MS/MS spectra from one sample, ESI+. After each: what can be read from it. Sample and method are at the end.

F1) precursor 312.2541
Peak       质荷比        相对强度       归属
1          95.049     7          C6H7O+
2          121.065    31         C8H9O+
3          165.092    18         C10H13O2+
4          183.102    100        C10H15O3+
5          312.251    2          C18H34NO3+ (precursor)
Result: [M+NH4]+ of C18H30O3; best candidate, uncertain: NP-40, CC(C)(C)CC(C)(C)c1ccc(OCCOCCO)cc1. Confidence 0.55. Eluted at 6.4 min.
Structure candidates for C18H30O3 [M+NH4]+, most likely first: NP-40, CC(C)(C)CC(C)(C)c1ccc(OCCOCCO)cc1 (55%) | not listed (45%)

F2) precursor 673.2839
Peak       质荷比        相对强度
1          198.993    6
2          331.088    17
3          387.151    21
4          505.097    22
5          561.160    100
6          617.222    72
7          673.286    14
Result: Neutral losses: C4H8 to 617.222. Candidate ion formulas, none certain: C28H50O16P+ 0.35; C35H45O13+ 0.23. Eluted at 6.8 min.

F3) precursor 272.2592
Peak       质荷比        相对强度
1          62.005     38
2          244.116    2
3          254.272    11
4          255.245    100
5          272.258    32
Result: Tentative composition C16H34NO2+. Some main peaks are unassigned, so the spectrum may be mixed. Eluted at 7.3 min.

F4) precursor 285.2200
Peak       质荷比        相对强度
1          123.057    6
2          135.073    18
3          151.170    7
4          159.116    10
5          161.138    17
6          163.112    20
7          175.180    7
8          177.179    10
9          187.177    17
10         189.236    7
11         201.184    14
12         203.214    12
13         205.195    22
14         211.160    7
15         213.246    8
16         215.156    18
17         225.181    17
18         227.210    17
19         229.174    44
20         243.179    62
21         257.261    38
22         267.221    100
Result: Tentative composition C20H29O+. Another ion of the same compound would help confirm this. Some main peaks are unassigned, so the spectrum may be mixed. Eluted at 6.7 min.

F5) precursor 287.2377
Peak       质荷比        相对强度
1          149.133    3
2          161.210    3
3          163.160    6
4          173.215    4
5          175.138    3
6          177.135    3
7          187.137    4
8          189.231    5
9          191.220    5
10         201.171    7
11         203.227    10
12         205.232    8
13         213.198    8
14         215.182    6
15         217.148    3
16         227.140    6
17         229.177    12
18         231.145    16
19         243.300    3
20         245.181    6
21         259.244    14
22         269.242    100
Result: Tentative composition C20H31O+. Another ion of the same compound would help confirm this. Some main peaks are unassigned, so the spectrum may be mixed. Eluted at 7.1 min.

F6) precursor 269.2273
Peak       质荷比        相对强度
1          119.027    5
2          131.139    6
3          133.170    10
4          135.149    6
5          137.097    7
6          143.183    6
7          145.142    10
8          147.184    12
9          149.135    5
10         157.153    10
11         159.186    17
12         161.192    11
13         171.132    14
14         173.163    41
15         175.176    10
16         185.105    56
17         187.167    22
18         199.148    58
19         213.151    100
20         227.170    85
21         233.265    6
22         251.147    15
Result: Unassigned. Eluted at 6.8 min.

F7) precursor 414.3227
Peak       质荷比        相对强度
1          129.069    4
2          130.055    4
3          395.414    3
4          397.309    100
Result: Tentative composition C23H44NO5+. This scan alone may not settle the call. Some main peaks are unassigned, so the spectrum may be mixed. Eluted at 6.9 min.

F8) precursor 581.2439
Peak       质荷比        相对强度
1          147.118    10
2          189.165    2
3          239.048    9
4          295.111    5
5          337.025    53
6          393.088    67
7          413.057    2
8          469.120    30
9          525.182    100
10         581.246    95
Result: Neutral losses: C4H8 to 525.182. Candidate ion formulas, none certain: C25H41O15+ 0.63. If right, neutral C25H40O15, [M+H]+. Assuming C25H41O15+: fragments: 525.182 C21H33O15+, 469.120 C17H25O15+, 393.088 C11H21O15+, 337.025 C7H13O15+, 295.111 C22H15O+, 147.118 C11H15+. Eluted at 7.9 min.

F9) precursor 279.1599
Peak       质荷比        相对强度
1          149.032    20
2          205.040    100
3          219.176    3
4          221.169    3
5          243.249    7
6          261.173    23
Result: Tentative composition C16H23O4+. This scan alone may not settle the call. Some main peaks are unassigned, so the spectrum may be mixed. Eluted at 6.3 min.

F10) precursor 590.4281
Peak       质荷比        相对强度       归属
1          121.065    25         C8H9O+
2          131.071    5          C6H11O3+
3          133.087    100
4          147.081    13         C10H11O+
5          149.097    6          C10H13O+
6          163.113    4          C11H15O+
7          165.092    35         C10H13O2+
8          167.108    3
9          175.098    3
10         177.113    26
11         191.108    5          C12H15O2+
12         193.123    3
13         209.118    15         C12H17O3+
14         211.134    3
15         221.140    4
16         247.207    52         C17H27O+
17         273.223    7          C19H29O+
18         289.254    3
19         291.234    88         C19H31O2+
20         335.260    6
21         447.261    6          C22H39O9+
22         573.403    4
Result: [M+NH4]+ of C31H56O9; a weak lead is CCCCCCCCCc1ccc(OCCOCCOCCOCCOCCOCCOCCOCCO)cc1 or something close to it. Confidence 0.52. Eluted at 6.5 min.
Structure candidates for C31H56O9 [M+NH4]+, most likely first: CCCCCCCCCc1ccc(OCCOCCOCCOCCOCCOCCOCCOCCO)cc1 (32%) | CCCCCCC(C)(C)c1ccc(OCCOCCOCCOCCOCCOCCOCCOCCO)cc1 (6%) | CCC(C)CCC(CC)c1ccc(OCCOCCOCCOCCOCCOCCOCCOCCO)cc1 (4%) | CCCCC(CCCC)c1ccc(OCCOCCOCCOCCOCCOCCOCCOCCO)cc1 (4%) | CCCCCC(C)(CC)c1ccc(OCCOCCOCCOCCOCCOCCOCCOCCO)cc1 (3%) | not listed (51%)

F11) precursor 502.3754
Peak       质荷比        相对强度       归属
1          91.054     6          C7H7+
2          93.070     6          C7H9+
3          95.086     6          C7H11+
4          103.039    13         C4H7O3+
5          119.086    9          C9H11+
6          121.065    52         C8H9O+
7          129.055    7          C6H9O3+
8          133.087    100
9          147.081    15         C10H11O+
10         149.097    7          C10H13O+
11         165.092    76         C10H13O2+
12         177.113    27
13         203.180    14         C15H23+
14         209.118    31         C12H17O3+
15         247.207    46         C17H27O+
16         269.228    6          C20H29+
17         271.155    9          C14H23O5+
18         291.233    83
19         315.181    7          C16H27O6+
20         359.208    47         C18H31O7+
21         361.275    78
22         485.350    9          C27H49O7+ (loss of NH3)
Result: [M+NH4]+ of C27H48O7; a weak lead is CCCCCCCCCc1ccc(OCCOCCOCCOCCOCCOCCO)cc1 or something close to it. Confidence 0.51. Eluted at 6.6 min.
Structure candidates for C27H48O7 [M+NH4]+, most likely first: CCCCCCCCCc1ccc(OCCOCCOCCOCCOCCOCCO)cc1 (21%) | CCCCCCC(C)(C)c1ccc(OCCOCCOCCOCCOCCOCCO)cc1 (9%) | not listed (70%)

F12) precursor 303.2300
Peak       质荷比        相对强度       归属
1          109.101    1          C8H13+
2          123.117    1          C9H15+
3          135.081    1          C9H11O+
4          137.133    1          C10H17+
5          179.108    1          C11H15O2+
6          189.164    1          C14H21+
7          195.175    2          C13H23O+
8          201.165    1          C15H21+
9          215.181    1          C16H23+ (loss of C4H8O2)
10         233.155    1          C15H21O2+ (loss of C5H10)
11         233.192    1          C16H25O+ (loss of C4H6O)
12         243.175    1          C17H23O+ (loss of C3H8O)
13         243.211    1          C18H27+ (loss of C2H4O2)
14         245.191    2          C17H25O+ (loss of C3H6O)
15         247.171    1          C16H23O2+ (loss of C4H8)
16         257.228    4          C19H29+ (loss of CH2O2)
17         261.186    1          C17H25O2+ (loss of C3H6)
18         261.222    1          C18H29O+ (loss of C2H2O)
19         267.212    2          C20H27+ (loss of 2 H2O)
20         275.238    2          C19H31O+ (loss of CO)
21         285.223    16         C20H29O+ (loss of H2O)
22         303.233    100        C20H31O2+ (precursor)
Result: Tentative composition C20H31O2+. Confidence 0.80. Eluted at 6.9 min.

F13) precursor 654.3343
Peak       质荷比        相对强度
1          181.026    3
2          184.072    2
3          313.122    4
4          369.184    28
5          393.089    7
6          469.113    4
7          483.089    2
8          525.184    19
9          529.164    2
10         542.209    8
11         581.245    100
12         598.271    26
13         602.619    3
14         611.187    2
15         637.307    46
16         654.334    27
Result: Neutral losses: NH3 to 637.307, C4H8 to 598.271. Eluted at 7.7 min.

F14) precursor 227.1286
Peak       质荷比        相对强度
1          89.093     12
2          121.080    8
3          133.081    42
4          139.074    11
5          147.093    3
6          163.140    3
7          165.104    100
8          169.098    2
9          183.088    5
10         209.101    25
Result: Ion formula C12H19O4+; adduct and structure open. This scan alone may not settle the call. Some main peaks are unassigned, so the spectrum may be mixed. Eluted at 6.3 min.

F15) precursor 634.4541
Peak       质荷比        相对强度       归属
1          121.065    20         C8H9O+
2          131.071    6          C6H11O3+
3          133.086    100        C6H13O3+
4          135.081    3
5          147.081    15         C10H11O+
6          149.097    6          C10H13O+
7          163.113    4          C11H15O+
8          165.092    28         C10H13O2+
9          167.108    2
10         175.097    3
11         177.113    25         C8H17O4+
12         191.107    6          C12H15O2+
13         193.123    4
14         209.118    11         C12H17O3+
15         211.134    3
16         221.140    4
17         247.207    55         C17H27O+
18         273.222    7          C19H29O+
19         289.254    3
20         291.233    85         C19H31O2+
21         335.260    5          C21H35O3+
22         491.286    3
Result: [M+NH4]+ of C33H60O10; best candidate, uncertain: Nonoxynol-9, CCCCCCCCCc1ccc(OCCOCCOCCOCCOCCOCCOCCOCCOCCO)cc1. Confidence 0.52. Eluted at 6.4 min.
Structure candidates for C33H60O10 [M+NH4]+, most likely first: Nonoxynol-9, CCCCCCCCCc1ccc(OCCOCCOCCOCCOCCOCCOCCOCCOCCO)cc1 (52%) | CCC(C)CCC(CC)c1ccc(OCCOCCOCCOCCOCCOCCOCCOCCOCCO)cc1 (7%) | CCC(C)CC(C)(CC)c1ccc(OCCOCCOCCOCCOCCOCCOCCOCCOCCO)cc1 (6%) | CCCCCCC(C)(C)c1ccc(OCCOCCOCCOCCOCCOCCOCCOCCOCCO)cc1 (5%) | not listed (30%)

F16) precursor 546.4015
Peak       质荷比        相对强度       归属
1          103.039    3
2          121.065    34         C8H9O+
3          131.071    3
4          133.087    100
5          147.081    14         C10H11O+
6          149.097    6          C10H13O+
7          163.113    4
8          165.092    49         C10H13O2+
9          167.108    3
10         177.113    28
11         191.108    6          C12H15O2+
12         209.118    22         C12H17O3+
13         221.140    3
14         247.207    54         C17H27O+
15         271.155    3
16         273.223    5          C19H29O+
17         291.233    88         C19H31O2+
18         315.182    4          C16H27O6+
19         335.260    7
20         359.208    4
21         403.235    19         C20H35O8+
22         529.376    6          C29H53O8+ (loss of NH3)
Result: [M+NH4]+ of C29H52O8; a weak lead is CCCCCCCCCc1ccc(OCCOCCOCCOCCOCCOCCOCCO)cc1 or something close to it. Confidence 0.51. Eluted at 6.6 min.
Structure candidates for C29H52O8 [M+NH4]+, most likely first: CCCCCCCCCc1ccc(OCCOCCOCCOCCOCCOCCOCCO)cc1 (21%) | CCCCCCC(C)(C)c1ccc(OCCOCCOCCOCCOCCOCCOCCO)cc1 (17%) | not listed (62%)

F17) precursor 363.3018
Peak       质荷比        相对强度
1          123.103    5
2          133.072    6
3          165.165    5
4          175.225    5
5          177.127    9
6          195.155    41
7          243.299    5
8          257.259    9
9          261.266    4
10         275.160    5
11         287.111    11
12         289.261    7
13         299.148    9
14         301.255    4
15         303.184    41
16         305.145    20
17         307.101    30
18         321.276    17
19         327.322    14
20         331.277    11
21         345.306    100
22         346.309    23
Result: Neutral losses: CH4O to 331.277. Fragments with one fitting formula: 165.165 C12H21+. Eluted at 6.8 min.

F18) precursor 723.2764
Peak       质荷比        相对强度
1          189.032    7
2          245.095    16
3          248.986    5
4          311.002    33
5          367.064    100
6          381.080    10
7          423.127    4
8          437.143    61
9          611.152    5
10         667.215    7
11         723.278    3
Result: Candidate ion formulas, none certain: C40H44NaO11+ 0.24. Eluted at 7.2 min.

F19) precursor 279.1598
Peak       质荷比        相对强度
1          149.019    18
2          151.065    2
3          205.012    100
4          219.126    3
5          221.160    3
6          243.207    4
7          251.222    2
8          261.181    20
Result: Ion formula C16H23O4+; adduct and structure open. This scan alone may not settle the call. Some main peaks are unassigned, so the spectrum may be mixed. Eluted at 7.3 min.

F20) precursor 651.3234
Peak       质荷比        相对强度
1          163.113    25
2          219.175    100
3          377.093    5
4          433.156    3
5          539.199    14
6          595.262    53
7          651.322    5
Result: Neutral losses: C4H8 to 595.262. Candidate ion formulas, none certain: C30H51O15+ 0.37. Eluted at 7.1 min.

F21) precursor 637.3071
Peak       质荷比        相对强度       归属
1          337.025    6
2          393.088    16         C15H23O8P2+
3          469.119    4          C21H27O8P2+
4          525.182    37         C25H35O8P2+
5          581.245    100        C29H43O8P2+ (loss of C4H8)
6          637.308    14         C33H51O8P2+ (precursor)
Result: Tentative composition C33H51O8P2+. Another ion of the same compound would help confirm this. Confidence 0.61. Eluted at 7.8 min.

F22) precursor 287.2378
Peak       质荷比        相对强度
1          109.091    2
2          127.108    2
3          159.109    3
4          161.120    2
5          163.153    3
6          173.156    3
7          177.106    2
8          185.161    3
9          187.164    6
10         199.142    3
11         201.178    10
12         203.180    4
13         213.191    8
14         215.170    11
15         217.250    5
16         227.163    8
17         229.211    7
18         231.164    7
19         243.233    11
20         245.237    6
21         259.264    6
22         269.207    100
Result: Ion formula C20H31O+; adduct and structure open. This scan alone may not settle the call. Some main peaks are unassigned, so the spectrum may be mixed. Eluted at 6.6 min.

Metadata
Sample origin: Homo sapiens
Instrument: LTQ Velos ETD
Material: cerebrospinal fluid
Method: LC-MS/MS lipidomics, positive mode
Clinical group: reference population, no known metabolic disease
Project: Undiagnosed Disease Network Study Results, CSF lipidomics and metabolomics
